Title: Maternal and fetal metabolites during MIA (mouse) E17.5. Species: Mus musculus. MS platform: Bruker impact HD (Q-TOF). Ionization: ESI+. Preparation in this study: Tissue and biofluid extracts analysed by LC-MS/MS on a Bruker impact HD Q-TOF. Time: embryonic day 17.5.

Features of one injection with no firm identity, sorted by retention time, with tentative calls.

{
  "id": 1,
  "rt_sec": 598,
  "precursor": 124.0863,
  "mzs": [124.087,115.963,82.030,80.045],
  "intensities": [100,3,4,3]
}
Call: Tentative composition C6H10N3+. A better scan would help confirm this.

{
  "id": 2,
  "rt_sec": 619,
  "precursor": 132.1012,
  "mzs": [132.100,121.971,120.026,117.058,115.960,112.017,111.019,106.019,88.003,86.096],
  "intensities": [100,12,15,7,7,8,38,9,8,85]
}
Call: Losses from the precursor: CH2O2 to 86.096. Low-mass fragments fit 86.096 C5H12N+. Formula: undetermined. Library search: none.

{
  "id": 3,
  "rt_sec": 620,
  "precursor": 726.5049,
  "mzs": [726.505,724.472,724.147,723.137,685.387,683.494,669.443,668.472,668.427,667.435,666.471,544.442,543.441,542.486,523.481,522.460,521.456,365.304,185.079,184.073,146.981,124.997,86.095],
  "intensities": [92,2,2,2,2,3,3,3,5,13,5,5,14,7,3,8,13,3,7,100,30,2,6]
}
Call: The ion is C38H74NNaO8P+. Likely class: Glycerophospholipids. A better scan would help confirm this.

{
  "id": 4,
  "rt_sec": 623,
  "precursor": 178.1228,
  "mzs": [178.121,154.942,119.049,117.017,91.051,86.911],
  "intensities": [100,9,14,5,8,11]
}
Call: Losses from the precursor: C3H9N to 119.049. The ion is C11H16NO+.

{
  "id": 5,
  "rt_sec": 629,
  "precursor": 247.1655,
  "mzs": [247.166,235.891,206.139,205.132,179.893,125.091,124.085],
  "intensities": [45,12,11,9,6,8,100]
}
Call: Tentative composition C12H19N6+. A better scan would help confirm this. Much of the strong signal is not assigned to this ion.

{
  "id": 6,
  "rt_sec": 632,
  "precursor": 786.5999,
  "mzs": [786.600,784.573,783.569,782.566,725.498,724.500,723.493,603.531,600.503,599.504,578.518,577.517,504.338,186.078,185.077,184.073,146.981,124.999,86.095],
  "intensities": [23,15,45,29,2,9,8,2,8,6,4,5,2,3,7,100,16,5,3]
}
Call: Main product ions: 577.517 C37H69O4+, 184.073 C5H15NO4P+, 124.999 C2H6O4P+. The ion is C44H85NO8P+.

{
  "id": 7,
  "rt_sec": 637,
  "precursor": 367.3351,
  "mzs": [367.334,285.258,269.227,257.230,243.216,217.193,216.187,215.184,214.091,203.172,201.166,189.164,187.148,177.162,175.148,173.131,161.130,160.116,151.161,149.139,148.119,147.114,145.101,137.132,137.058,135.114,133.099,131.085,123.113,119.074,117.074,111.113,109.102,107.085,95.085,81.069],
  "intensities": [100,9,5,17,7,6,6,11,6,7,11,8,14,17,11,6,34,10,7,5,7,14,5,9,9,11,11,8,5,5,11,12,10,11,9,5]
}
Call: Peaks explained: 187.148 C14H19+, 175.148 C13H19+. The ion is C27H43+. Much of the strong signal is not assigned to this ion.

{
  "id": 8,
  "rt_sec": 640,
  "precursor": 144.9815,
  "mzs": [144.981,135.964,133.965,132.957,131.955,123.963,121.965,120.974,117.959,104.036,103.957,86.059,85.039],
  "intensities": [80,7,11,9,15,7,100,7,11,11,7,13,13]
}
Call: Tentative composition C2H7ClO3P+. Much of the strong signal is not assigned to this ion.

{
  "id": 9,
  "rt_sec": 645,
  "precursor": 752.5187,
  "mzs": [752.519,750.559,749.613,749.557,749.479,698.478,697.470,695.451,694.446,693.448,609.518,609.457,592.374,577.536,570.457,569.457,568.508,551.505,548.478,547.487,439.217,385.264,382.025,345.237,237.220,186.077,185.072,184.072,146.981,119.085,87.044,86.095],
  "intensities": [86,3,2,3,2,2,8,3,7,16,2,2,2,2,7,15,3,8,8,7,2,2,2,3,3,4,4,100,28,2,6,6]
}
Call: Main product ions: 693.448 C39H66O8P+, 569.457 C37H61O4+, 184.072 C5H15NO4P+. Tentative composition C42H75NO8P+.

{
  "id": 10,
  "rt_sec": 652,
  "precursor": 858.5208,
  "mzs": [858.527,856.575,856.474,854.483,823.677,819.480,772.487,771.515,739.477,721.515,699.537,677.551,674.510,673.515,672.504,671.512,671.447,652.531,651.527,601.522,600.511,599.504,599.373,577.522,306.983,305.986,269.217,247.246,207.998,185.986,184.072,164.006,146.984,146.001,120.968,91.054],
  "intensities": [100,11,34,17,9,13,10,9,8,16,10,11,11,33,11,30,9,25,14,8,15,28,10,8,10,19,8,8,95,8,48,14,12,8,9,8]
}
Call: Probably PS 40:6, C46H78NO10P, as [M+Na]+. Another ion of the same compound would help confirm this.

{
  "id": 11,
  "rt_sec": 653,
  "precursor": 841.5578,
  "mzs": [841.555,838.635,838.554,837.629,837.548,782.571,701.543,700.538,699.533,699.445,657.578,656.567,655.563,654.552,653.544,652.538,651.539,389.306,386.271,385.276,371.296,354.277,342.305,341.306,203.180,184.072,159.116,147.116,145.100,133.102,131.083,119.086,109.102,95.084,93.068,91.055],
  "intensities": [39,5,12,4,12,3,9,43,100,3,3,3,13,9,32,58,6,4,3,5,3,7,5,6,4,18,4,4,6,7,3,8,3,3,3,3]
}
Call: Tentative composition C49H79NO8P+. The selected precursor is its M+1 isotope peak.

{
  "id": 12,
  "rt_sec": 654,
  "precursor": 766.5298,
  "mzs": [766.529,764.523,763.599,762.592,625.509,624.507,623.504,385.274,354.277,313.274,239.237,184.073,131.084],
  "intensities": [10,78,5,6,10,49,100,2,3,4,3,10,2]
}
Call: Tentative composition C43H75NO8P+. The selected precursor is its M+2 isotope peak.

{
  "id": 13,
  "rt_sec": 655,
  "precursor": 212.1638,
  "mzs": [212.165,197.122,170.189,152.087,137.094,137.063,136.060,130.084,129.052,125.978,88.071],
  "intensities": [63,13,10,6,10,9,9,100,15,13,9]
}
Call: The ion is C12H22NO2+. A better scan would help confirm this. Much of the strong signal is not assigned to this ion.

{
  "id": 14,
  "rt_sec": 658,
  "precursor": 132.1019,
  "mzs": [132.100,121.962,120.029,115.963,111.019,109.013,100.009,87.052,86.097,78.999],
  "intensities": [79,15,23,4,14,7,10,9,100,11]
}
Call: Losses from the precursor: CH2O2 to 86.097. Low-mass fragments fit 86.097 C5H12N+. Tentative formulas, best first: C6H14NO2+ 0.23. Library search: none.

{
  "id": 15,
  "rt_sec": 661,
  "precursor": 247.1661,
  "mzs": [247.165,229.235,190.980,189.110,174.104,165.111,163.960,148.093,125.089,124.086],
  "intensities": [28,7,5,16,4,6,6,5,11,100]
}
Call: The ion is C12H19N6+. A better scan would help confirm this.
